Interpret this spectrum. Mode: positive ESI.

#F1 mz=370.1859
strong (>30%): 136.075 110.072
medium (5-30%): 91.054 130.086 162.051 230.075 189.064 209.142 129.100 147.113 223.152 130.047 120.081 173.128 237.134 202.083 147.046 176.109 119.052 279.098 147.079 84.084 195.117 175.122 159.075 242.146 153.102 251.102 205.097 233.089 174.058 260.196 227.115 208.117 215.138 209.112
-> Ion formula probably C18H28NO7+. Elutes at 2.6 min.
Annotated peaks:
  91.054: C7H7+
  120.081: C8H10N+
  130.086: C6H12NO2+
  136.075: C8H10NO+
  195.117: C15H15+
  208.117: C8H18NO5+
  209.142: C12H19NO2+•
  237.134: C10H21O6+

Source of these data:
Source: Mus musculus
Acquired on: maXis
Study design: Antibiotic-treated mice were gavaged with individual bile acids (glycocholic, taurocholic, tyrosocholic, or a phenylalanocholic/leucocholic/tyrosocholic mix) or vehicle. Tissues and blood from many body sites were profiled by LC-MS to map bile acid distribution.
Preparation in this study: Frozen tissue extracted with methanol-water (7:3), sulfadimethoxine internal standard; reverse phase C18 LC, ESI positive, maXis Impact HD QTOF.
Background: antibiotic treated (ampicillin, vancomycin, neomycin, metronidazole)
Treatment: gavage of Glycocholic acid
Extract: methanol-water (7:3)
Health: healthy
Method: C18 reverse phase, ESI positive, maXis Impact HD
Material: caecum
Title: Antibiotic Mice All Tissue
Repository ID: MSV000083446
